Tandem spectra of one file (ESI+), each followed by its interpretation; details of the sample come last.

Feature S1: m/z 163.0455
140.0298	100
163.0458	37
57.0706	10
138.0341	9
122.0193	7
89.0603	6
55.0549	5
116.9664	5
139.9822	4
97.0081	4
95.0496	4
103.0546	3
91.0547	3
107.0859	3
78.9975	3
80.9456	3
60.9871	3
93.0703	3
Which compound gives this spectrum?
No formula scored well. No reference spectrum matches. RT = 8.5 min

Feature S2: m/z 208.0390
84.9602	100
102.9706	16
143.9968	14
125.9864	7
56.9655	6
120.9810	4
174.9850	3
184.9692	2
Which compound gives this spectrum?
Reads as inorganic or metal-containing ion. Estimated probability 0.80. RT = 8.9 min

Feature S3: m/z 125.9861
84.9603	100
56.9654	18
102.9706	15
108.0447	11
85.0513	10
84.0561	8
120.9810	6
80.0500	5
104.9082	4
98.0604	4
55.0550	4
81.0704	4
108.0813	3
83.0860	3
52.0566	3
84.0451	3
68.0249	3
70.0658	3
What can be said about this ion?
Probably not a sample metabolite as such: calcium adduct ion, CaC3H4NO2+. Estimated probability 0.65. RT = 8.7 min

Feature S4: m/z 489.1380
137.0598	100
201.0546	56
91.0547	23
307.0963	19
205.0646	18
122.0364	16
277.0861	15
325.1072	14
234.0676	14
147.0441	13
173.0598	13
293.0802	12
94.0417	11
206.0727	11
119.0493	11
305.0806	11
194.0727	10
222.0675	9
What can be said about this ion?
[M+H]+ of C24H24O11; a weak lead is COc1cc(C2Oc3c(OC)cc(C=CC(=O)OC(CC(=O)O)C(=O)O)cc3C2CO)ccc1O or something close to it. Likely class: 2-arylbenzofuran flavonoids. Estimated probability 0.52. RT = 8.7 min.
Fragment ions: 91.0547: C7H7+; 94.0417: C6H6O+•; 119.0493: C8H7O+; 122.0364: C7H6O2+•; 137.0598: C8H9O2+; 147.0441: C9H7O2+; 173.0598: C11H9O2+; 201.0546: C12H9O3+; 205.0646: C15H9O+; 206.0727: C15H10O+•; 234.0676: C16H10O2+•; 277.0861: C18H13O3+; 325.1072: C19H17O5+ loss of C5H8O6
Ranked candidates for C24H24O11 [M+H]+: 42% COc1cc(C2Oc3c(OC)cc(C=CC(=O)OC(CC(=O)O)C(=O)O)cc3C2CO)ccc1O; 58% something else

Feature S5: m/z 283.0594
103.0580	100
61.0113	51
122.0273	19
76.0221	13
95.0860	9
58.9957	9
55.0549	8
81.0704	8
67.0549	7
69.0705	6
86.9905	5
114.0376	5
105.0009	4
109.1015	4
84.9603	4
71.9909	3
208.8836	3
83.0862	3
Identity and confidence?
Small ions: 95.0860 C7H11+, 81.0704 C6H9+, 69.0705 C5H9+, 67.0549 C5H7+, 55.0549 C4H7+. Formula candidates: C8H15N2O7S+ (score 0.26, explains 91%). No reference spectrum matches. RT = 8.6 min

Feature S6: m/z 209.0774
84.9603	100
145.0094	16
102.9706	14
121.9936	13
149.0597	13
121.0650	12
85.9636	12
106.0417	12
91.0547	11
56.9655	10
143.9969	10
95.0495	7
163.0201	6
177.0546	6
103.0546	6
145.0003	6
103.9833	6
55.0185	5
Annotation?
Small ions: 95.0495 C6H7O+, 55.0185 C3H3O+. No formula scored well. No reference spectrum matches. RT = 8.6 min

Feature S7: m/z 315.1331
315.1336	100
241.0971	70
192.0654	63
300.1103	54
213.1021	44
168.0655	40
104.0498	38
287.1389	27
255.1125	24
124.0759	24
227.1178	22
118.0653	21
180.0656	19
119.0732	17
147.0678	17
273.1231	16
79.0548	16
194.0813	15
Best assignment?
Precursor loses CO to 287.1389, C2H2O to 273.1231, C2H4O2 to 255.1125. Small ions: 124.0759 C7H10NO+, 118.0653 C8H8N+, 104.0498 C7H6N+, 79.0548 C6H7+. No formula scored well. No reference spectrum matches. RT = 8.7 min

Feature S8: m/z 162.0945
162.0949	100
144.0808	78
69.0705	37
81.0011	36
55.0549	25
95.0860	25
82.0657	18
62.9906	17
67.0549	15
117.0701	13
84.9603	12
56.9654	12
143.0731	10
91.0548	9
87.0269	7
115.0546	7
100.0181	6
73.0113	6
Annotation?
Ion C7H16NOS+, likely [M+H]+ of C7H15NOS; structure open. RT = 8.7 min

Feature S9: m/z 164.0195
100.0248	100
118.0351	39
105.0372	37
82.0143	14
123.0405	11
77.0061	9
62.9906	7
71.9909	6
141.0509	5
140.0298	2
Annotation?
Best ion formula, uncertain: C5H10NOS2+. The call may need more than this one scan. RT = 8.7 min

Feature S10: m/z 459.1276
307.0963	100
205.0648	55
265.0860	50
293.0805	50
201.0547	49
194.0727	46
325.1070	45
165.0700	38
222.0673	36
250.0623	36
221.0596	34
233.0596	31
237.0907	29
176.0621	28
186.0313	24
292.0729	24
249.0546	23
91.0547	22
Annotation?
Ion C23H23O10+, likely [M+H]+ of C23H22O10; structure open. Estimated probability 0.98. RT = 8.6 min.
Fragment ions: 91.0547: C7H7+; 165.0700: C13H9+; 176.0621: C14H8+•; 186.0313: C11H6O3+•; 194.0727: C14H10O+•; 201.0547: C12H9O3+; 205.0648: C15H9O+; 221.0596: C15H9O2+; 222.0673: C15H10O2+•; 233.0596: C16H9O2+; 249.0546: C16H9O3+; 265.0860: C17H13O3+ loss of C6H10O7; 292.0729: C18H12O4+•; 325.1070: C19H17O5+ loss of C4H6O5

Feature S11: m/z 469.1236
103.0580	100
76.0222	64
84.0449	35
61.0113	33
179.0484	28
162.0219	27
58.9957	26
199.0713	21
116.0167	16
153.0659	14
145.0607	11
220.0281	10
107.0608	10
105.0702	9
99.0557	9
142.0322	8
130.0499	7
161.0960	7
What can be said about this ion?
Ion C16H29N4O6S3+, likely [M+H]+ of C16H28N4O6S3; structure open. Estimated probability 0.76. RT = 8.7 min.
Fragment ions: 58.9957: C2H3S+; 61.0113: C2H5S+; 76.0222: C2H6NS+; 84.0449: C4H6NO+; 99.0557: C4H7N2O+; 103.0580: C5H11S+; 105.0702: C8H9+; 107.0608: C6H7N2+; 116.0167: C4H6NOS+; 130.0499: C5H8NO3+; 142.0322: C6H8NOS+; 145.0607: C5H9N2O3+; 153.0659: C7H9N2O2+; 161.0960: C11H13O+; 162.0219: C5H8NO3S+; 199.0713: C8H11N2O4+; 220.0281: C7H10NO5S+

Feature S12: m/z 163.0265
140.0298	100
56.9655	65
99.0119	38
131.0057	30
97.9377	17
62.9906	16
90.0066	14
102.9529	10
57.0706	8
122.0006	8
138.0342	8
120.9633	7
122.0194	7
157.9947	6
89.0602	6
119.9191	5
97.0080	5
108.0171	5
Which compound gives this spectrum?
Precursor loses CH2O2 + H2O to 99.0119. No formula scored well. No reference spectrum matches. RT = 8.6 min

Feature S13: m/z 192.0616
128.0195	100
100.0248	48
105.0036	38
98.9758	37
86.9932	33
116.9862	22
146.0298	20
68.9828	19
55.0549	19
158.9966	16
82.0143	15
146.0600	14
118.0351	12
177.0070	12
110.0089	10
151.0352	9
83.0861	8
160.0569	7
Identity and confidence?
No formula scored well. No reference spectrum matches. RT = 8.6 min

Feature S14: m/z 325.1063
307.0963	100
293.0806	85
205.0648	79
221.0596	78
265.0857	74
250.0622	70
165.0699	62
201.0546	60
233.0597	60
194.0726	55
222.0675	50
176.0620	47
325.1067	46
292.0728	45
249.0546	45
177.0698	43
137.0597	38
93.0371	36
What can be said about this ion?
Ion formula C19H17O5+; adduct and structure open. Estimated probability 1.00. RT = 8.7 min.
Fragment ions: 137.0597: C8H9O2+ loss of C11H8O3; 165.0699: C13H9+ loss of C6H8O5; 176.0620: C14H8+•; 177.0698: C14H9+ loss of C5H8O5; 194.0726: C14H10O+•; 201.0546: C12H9O3+ loss of C7H8O2; 205.0648: C15H9O+ loss of C4H8O4; 221.0596: C15H9O2+ loss of C4H8O3; 222.0675: C15H10O2+•; 233.0597: C16H9O2+ loss of C3H8O3; 249.0546: C16H9O3+ loss of C3H8O2; 325.1067: C19H17O5+ precursor

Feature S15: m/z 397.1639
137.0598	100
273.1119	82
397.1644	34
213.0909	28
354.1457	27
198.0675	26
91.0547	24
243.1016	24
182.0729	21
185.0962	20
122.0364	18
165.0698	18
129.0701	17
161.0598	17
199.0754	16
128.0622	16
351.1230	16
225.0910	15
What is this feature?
Best ion formula, uncertain: C23H25O6+. Estimated probability 0.60. RT = 8.4 min.
Fragment ions: 91.0547: C7H7+; 122.0364: C7H6O2+•; 128.0622: C10H8+•; 129.0701: C10H9+; 137.0598: C8H9O2+; 161.0598: C10H9O2+; 165.0698: C13H9+; 182.0729: C13H10O+•; 185.0962: C13H13O+; 198.0675: C13H10O2+•; 199.0754: C13H11O2+ loss of C10H14O4; 213.0909: C14H13O2+ loss of C9H12O4; 225.0910: C15H13O2+ loss of C8H12O4; 243.1016: C15H15O3+ loss of C8H10O3; 351.1230: C21H19O5+ loss of C2H6O; 397.1644: C23H25O6+ precursor

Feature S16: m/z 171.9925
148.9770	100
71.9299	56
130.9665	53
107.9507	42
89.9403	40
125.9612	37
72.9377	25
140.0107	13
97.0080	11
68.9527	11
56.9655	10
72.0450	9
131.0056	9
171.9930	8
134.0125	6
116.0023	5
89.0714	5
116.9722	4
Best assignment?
Reads as inorganic or metal-containing ion. Estimated probability 0.80. RT = 8.7 min

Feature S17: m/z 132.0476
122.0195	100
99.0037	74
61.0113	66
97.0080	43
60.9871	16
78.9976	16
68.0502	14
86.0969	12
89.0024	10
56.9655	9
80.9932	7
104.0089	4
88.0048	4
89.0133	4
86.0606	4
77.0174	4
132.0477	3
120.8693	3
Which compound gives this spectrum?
Best ion formula, uncertain: C5H10NOS+. Some main peaks are unassigned, so the spectrum may be mixed. RT = 8.8 min

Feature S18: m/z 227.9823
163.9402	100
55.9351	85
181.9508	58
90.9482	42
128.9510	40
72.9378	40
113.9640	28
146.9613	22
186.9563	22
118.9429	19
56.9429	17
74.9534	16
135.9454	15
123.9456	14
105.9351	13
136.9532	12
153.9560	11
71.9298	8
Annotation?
Reads as inorganic or metal-containing ion. Estimated probability 0.80. RT = 8.9 min

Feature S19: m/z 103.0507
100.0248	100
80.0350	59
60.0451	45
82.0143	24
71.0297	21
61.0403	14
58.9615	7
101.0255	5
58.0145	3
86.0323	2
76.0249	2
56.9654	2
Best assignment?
Precursor loses C2H2O to 61.0403, HNCO to 60.0451. Small ions: 60.0451 C2H6NO+. No formula scored well. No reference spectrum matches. RT = 8.9 min

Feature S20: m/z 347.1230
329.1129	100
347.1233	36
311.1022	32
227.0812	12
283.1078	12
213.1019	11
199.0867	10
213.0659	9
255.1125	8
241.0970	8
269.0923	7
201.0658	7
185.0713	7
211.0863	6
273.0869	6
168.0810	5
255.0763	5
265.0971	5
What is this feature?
Ion C17H19N2O6+, likely [M+H]+ of C17H18N2O6; structure open. RT = 8.7 min

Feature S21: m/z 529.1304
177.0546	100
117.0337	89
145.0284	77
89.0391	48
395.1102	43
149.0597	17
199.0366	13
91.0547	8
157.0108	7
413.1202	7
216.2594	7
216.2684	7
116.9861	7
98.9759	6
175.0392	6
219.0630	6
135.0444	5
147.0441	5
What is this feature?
[M+Na]+ of C24H26O12; a weak lead is Feruloylmalate(4-O-8)Coniferyl alcohol-2, COc1cc(C(O)C(CO)Oc2ccc(C=CC(=O)OC(CC(=O)O)C(=O)O)cc2OC)ccc1O or something close to it. Estimated probability 0.54. RT = 8.8 min.
Fragment ions: 89.0391: C7H5+; 91.0547: C7H7+; 117.0337: C8H5O+; 135.0444: C8H7O2+; 145.0284: C9H5O2+; 147.0441: C9H7O2+; 149.0597: C9H9O2+; 157.0108: C4H6NaO5+; 175.0392: C10H7O3+; 177.0546: C10H9O3+; 199.0366: C10H8NaO3+; 219.0630: C10H12NaO4+; 395.1102: C20H20NaO7+ loss of C4H6O5

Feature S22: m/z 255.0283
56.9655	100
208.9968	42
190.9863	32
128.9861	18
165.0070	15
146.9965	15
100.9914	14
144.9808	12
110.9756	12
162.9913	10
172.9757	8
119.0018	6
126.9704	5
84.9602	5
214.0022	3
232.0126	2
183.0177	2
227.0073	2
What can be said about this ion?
Probably not a sample metabolite as such: calcium adduct ion, CaC8H11N2O5+. Estimated probability 0.84. RT = 9.0 min

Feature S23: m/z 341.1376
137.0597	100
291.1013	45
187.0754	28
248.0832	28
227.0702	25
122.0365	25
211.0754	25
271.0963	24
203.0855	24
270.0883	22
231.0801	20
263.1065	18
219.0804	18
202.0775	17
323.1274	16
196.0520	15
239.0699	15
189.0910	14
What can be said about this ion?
[M+H-H2O]+ of C20H22O6; a weak lead is pinoresinol, COc1cc(C2OCC3C(c4ccc(O)c(OC)c4)OCC23)ccc1O or something close to it. Estimated probability 0.60. RT = 8.8 min.
Fragment ions: 122.0365: C7H6O2+•; 137.0597: C8H9O2+; 187.0754: C12H11O2+ loss of C8H10O3; 189.0910: C12H13O2+ loss of C8H8O3; 196.0520: C13H8O2+•; 202.0775: C16H10+•; 203.0855: C16H11+ loss of C4H10O5; 211.0754: C14H11O2+ loss of C6H10O3; 219.0804: C16H11O+ loss of C4H10O4; 227.0702: C14H11O3+ loss of C6H10O2; 248.0832: C17H12O2+•
Ranked candidates for C20H22O6 [M+H-H2O]+: 6% pinoresinol, COc1cc(C2OCC3C(c4ccc(O)c(OC)c4)OCC23)ccc1O; 5% COc1ccc(C2OCC3C(c4ccc(OC)c(O)c4)OCC23)cc1O; 3% COc1cc(C2c3cc(O)c(OC)cc3CC3C(O)OCC23)ccc1O; 86% something else

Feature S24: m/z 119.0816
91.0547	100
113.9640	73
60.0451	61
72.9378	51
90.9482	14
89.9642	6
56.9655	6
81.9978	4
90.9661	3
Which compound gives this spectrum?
Best ion formula, uncertain: C4H11N2O2+. Some main peaks are unassigned, so the spectrum may be mixed. RT = 8.5 min

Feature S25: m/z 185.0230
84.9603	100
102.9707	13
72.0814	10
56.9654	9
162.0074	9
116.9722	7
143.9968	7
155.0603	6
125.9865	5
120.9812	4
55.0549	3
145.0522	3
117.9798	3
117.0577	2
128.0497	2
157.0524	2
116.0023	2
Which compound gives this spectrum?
Probably not a sample metabolite as such: calcium adduct ion, CaC5H9N2O3+. Estimated probability 0.93. RT = 8.6 min

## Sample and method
Sample origin: Arabidopsis thaliana
Instrument: Q Exactive
Run details: setting: ambient light; time: 3 h after wounding; method: C18 reverse phase, positive ESI, Q Exactive; material: leaves; genotype: sulfotransferase 2a mutant; extract: methanol-water (1:1); treatment: wounding
Study: Athaliana WT mutant 0-6h positive mode
